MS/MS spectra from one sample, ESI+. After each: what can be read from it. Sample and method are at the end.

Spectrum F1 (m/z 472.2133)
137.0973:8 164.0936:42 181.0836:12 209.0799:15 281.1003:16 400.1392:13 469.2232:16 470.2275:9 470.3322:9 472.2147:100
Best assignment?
No confident formula. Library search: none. RT 223 s.

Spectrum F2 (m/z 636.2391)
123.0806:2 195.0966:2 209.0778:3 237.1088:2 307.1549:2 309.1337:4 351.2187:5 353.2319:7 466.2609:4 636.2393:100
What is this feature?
No confident formula. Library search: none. RT 238 s.

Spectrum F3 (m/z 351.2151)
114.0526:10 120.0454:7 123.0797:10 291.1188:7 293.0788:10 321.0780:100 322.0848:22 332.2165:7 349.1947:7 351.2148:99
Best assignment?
No confident formula. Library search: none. RT 221 s.

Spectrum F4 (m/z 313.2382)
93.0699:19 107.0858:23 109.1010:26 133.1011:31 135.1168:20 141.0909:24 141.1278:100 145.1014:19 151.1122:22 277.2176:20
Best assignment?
The ion is C18H33O4+. This scan alone may not settle the call. Confidence 0.94. RT 245 s.
Annotated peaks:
m/z 277.2176 C18H29O2+
m/z 151.1122 C10H15O+
m/z 145.1014 C11H13+
m/z 141.1278 C9H17O+
m/z 141.0909 C8H13O2+
m/z 135.1168 C10H15+
m/z 133.1011 C10H13+
m/z 109.1010 C8H13+
m/z 107.0858 C8H11+
m/z 93.0699 C7H9+

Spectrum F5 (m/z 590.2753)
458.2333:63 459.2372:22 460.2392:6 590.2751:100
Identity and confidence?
Losses from the precursor: C5H8O4 to 458.2333. Formula candidates: C26H44N3O10S+ (97% of fragment height). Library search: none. RT 191 s.

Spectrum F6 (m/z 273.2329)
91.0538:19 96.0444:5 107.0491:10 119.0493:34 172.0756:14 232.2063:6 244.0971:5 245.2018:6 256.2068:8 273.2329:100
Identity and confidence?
Losses from the precursor: NH3 to 256.2068, C2H4 to 245.2018. By mass alone: 91.0538 C7H7+. Commonly read as 91.0538 (benzyl or tropylium), though other structures fit. No confident formula. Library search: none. RT 205 s.

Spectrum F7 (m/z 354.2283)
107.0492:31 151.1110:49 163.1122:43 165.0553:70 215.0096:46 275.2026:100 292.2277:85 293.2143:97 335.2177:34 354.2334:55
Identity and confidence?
Ion formula probably C19H32NO5+. RT 242 s.

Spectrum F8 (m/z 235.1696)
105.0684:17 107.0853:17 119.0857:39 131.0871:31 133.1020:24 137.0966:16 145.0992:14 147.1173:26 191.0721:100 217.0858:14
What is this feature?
The ion is C15H23O2+. Much of the strong signal is not assigned to this ion. RT 182 s.

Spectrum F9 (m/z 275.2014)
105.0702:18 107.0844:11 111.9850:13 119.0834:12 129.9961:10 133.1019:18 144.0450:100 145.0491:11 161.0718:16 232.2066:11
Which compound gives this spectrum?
The ion is C18H27O2+. Much of the strong signal is not assigned to this ion. RT 222 s.

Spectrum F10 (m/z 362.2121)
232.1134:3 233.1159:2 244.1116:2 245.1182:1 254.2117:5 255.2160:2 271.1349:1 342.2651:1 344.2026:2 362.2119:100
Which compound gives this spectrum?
Ion formula probably C24H28NO2+. RT 191 s.

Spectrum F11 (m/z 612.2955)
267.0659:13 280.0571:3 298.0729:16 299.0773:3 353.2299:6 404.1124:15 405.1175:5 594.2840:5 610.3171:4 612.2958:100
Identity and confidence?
Losses from the precursor: H2O to 594.2840. No confident formula. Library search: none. RT 246 s.

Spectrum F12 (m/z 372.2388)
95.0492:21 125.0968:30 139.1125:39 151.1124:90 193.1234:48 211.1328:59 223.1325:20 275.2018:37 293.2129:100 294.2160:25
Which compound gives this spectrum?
Ion formula probably C19H34NO6+. Another ion of the same compound would help confirm this. Confidence 0.72. RT 239 s.
Annotated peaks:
m/z 293.2129 C18H29O3+
m/z 275.2018 C18H27O2+
m/z 223.1325 C13H19O3+
m/z 211.1328 C12H19O3+
m/z 193.1234 C12H17O2+
m/z 151.1124 C10H15O+
m/z 139.1125 C9H15O+
m/z 125.0968 C8H13O+
m/z 95.0492 C6H7O+

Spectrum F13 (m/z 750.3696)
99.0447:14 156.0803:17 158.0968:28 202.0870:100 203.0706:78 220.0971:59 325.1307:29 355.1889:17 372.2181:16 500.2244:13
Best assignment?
By mass alone: 158.0968 C11H12N+, 156.0803 C11H10N+, 99.0447 C5H7O2+. No confident formula. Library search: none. RT 249 s.

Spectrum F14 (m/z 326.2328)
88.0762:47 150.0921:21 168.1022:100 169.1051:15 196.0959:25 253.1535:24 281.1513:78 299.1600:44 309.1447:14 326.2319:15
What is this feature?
Ion formula probably C18H32NO4+. RT 180 s.

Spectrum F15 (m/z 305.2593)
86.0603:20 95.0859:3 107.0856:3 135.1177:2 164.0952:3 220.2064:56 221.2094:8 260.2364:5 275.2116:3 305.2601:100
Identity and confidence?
Ion C19H33N2O+, likely [M+H]+ of C19H32N2O; structure open. Confidence 0.82. RT 212 s.
Possible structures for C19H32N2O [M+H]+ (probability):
4-amino-N-(4-nonylphenyl)butanamide, CCCCCCCCCc1ccc(NC(=O)CCCN)cc1: 0.09
CN1C(=O)CCC2(C)C3CCC4(C)CC(N)CC4C3CCC12: 0.04
CN1C(=O)CCC2(C)C3CCC4(C)C(N)CCC4C3CCC12: 0.03
none of these: 0.84
Annotated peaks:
m/z 305.2601 C19H33N2O+ (precursor)
m/z 275.2116 C17H27N2O+
m/z 220.2064 C15H26N+
m/z 135.1177 C10H15+
m/z 107.0856 C8H11+
m/z 95.0859 C7H11+
m/z 86.0603 C4H8NO+

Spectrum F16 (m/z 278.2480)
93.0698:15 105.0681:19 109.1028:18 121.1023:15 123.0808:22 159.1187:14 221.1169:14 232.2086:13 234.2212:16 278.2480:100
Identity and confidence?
Ion formula probably C18H32NO+. RT 216 s.

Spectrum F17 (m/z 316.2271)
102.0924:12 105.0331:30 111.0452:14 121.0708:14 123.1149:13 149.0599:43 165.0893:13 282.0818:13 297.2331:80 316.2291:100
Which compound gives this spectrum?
Ion formula probably C20H30NO2+. RT 201 s.

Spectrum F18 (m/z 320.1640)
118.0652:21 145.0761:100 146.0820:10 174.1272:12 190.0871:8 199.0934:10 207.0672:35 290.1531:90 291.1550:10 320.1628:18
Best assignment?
Losses from the precursor: CH2O to 290.1531. By mass alone: 174.1272 C12H16N+, 145.0761 C9H9N2+, 118.0652 C8H8N+. Formula candidates: C13H26N3O4S+ (68% of fragment height). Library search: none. RT 240 s.

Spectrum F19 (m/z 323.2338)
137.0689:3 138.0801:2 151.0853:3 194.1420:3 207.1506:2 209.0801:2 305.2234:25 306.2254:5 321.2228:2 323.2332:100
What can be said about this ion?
Losses from the precursor: H2O to 305.2234. Formula candidates: C18H31N2O3+ (33% of fragment height); C16H36O4P+ (30% of fragment height). The first would be C18H30N2O3 as [M+H]+. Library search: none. RT 207 s.

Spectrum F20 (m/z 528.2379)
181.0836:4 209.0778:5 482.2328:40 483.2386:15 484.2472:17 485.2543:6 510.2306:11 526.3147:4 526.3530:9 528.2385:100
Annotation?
Losses from the precursor: CO2 to 484.2472, CH2O2 to 482.2328. No confident formula. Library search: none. RT 225 s.

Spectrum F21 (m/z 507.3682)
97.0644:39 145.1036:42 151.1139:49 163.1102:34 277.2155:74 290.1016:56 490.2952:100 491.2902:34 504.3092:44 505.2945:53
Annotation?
Ion formula probably C30H51O6+. RT 229 s.

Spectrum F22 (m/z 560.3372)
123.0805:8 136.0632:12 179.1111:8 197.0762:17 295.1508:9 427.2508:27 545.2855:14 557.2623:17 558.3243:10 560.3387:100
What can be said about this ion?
No confident formula. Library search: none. RT 242 s.

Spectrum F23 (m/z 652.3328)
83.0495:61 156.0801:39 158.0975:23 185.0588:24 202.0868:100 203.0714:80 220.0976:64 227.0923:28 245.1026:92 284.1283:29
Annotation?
By mass alone: 83.0495 C5H7O+. No confident formula. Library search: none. RT 232 s.

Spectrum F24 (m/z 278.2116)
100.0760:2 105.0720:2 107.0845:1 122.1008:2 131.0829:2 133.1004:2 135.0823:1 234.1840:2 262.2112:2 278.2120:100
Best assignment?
Ion formula probably C17H28NO2+. RT 180 s.

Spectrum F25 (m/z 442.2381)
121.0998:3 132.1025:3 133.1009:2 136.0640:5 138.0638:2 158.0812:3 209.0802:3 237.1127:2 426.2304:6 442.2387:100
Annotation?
By mass alone: 133.1009 C10H13+, 132.1025 C6H14NO2+. No confident formula. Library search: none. RT 212 s.

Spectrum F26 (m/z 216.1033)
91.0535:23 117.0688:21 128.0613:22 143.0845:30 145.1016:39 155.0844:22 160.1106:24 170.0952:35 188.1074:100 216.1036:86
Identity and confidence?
Ion formula probably C13H14NO2+. Another ion of the same compound would help confirm this. Confidence 0.56. RT 167 s.
Annotated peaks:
m/z 216.1036 C13H14NO2+ (precursor)
m/z 188.1074 C12H14NO+
m/z 145.1016 C11H13+
m/z 128.0613 C10H8+•
m/z 91.0535 C7H7+

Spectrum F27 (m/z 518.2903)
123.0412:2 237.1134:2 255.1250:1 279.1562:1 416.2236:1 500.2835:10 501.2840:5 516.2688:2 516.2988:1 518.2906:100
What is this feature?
No confident formula. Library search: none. RT 234 s.

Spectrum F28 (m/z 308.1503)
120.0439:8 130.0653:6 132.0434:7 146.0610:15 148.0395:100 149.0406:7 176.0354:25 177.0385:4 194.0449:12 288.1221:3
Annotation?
Ion C16H22NO5+, likely [M+H]+ of C16H21NO5; structure open. Confidence 0.71. RT 251 s.
Annotated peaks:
m/z 194.0449 C9H8NO4+
m/z 176.0354 C9H6NO3+
m/z 148.0395 C8H6NO2+
m/z 146.0610 C9H8NO+
m/z 130.0653 C9H8N+
m/z 120.0439 C7H6NO+

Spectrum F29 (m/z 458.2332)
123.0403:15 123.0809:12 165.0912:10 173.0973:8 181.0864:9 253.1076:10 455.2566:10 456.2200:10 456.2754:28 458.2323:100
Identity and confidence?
No confident formula. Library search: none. RT 198 s.

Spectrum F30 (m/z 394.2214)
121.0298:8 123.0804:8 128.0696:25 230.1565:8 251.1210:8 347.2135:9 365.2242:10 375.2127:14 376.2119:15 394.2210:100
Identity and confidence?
Losses from the precursor: H2O to 376.2119. No confident formula. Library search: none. RT 240 s.

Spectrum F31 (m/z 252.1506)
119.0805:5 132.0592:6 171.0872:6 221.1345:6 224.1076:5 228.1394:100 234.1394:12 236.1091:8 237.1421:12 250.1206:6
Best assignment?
Losses from the precursor: H2O to 234.1394. No confident formula. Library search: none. RT 180 s.

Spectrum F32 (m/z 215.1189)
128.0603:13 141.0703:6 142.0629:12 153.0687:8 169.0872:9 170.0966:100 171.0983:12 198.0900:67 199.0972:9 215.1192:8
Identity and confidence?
Losses from the precursor: CH3NO to 170.0966. By mass alone: 170.0966 C12H12N+, 141.0703 C11H9+. No confident formula. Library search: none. RT 184 s.

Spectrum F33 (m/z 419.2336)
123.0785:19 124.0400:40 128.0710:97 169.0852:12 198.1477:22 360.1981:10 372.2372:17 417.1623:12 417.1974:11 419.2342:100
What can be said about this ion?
By mass alone: 128.0710 C6H10NO2+, 124.0400 C6H6NO2+. No confident formula. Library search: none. RT 225 s.

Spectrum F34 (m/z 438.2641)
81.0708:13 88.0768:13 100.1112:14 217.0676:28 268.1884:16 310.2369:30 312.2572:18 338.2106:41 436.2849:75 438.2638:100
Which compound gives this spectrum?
No confident formula. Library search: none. RT 227 s.

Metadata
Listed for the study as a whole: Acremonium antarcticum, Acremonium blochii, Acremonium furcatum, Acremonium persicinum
Mass spectrometer: impact HD
Study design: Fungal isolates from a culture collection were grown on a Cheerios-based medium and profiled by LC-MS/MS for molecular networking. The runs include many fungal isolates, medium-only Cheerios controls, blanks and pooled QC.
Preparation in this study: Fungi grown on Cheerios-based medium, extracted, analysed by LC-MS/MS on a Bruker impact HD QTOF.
Method: LC-MS/MS, Bruker impact HD
Medium: Cheerios-based medium
Dataset: Metabolomic fungi samples grown on a Cheerios-based medium
Repository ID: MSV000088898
